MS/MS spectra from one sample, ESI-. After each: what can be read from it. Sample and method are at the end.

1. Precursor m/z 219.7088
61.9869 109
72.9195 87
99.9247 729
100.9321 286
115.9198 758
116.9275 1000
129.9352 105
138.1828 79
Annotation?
Likely inorganic or metal-containing ion. (p = 0.65). It comes off at 3.7 min. CE 30.

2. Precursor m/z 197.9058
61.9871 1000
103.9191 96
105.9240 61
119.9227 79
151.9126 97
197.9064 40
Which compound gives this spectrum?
Likely inorganic or metal-containing ion. (p = 0.80). It comes off at 3.8 min. CE 30.

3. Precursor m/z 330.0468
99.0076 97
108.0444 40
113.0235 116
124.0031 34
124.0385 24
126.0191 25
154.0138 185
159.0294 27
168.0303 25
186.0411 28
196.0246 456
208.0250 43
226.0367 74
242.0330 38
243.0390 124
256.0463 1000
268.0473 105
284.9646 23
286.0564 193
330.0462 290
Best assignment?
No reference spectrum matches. No formula scored well. Neutral losses: C6H8O6 to 154.0138. Fragments with one fitting formula: 154.0138 C6H4NO4-, 113.0235 C5H5O3-, 99.0076 C4H3O3-. It comes off at 3.8 min. CE 30.

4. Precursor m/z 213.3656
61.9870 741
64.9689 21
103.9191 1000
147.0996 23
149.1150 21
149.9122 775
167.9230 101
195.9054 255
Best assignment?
Likely inorganic or metal-containing ion. (p = 0.80). It comes off at 3.6 min. CE 30.

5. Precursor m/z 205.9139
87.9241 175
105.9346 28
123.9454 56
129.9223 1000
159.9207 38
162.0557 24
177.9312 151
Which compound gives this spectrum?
Likely inorganic or metal-containing ion. (p = 0.80). It comes off at 3.8 min. CE 30.

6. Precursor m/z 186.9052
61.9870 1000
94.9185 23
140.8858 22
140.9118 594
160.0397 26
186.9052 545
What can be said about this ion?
Likely inorganic or metal-containing ion. (p = 0.80). It comes off at 3.5 min. CE 30.

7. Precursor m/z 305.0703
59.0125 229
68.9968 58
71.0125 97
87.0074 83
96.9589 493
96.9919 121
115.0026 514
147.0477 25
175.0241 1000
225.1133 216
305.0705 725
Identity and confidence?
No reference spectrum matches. Ranked ion formulas (unconfirmed): C12H17O7S- (score 0.76, explains 84%). The first would be C12H18O7S as [M-H]-. Fragments with one fitting formula: 115.0026 C4H3O4-, 71.0125 C3H3O2-, 59.0125 C2H3O2-. It comes off at 3.8 min. CE 30.

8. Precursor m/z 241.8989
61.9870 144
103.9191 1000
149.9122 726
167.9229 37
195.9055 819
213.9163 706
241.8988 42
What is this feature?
Likely inorganic or metal-containing ion. (p = 0.80). It comes off at 3.5 min. CE 30.

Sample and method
Organism or sample type: Arabidopsis thaliana
Instrument: Thermo Q Exactive HF hybrid Orbitrap
Method: HILIC amide, negative mode
Material: plant tissue
Title: Arabidopsis Nit1 knockout metabolomics
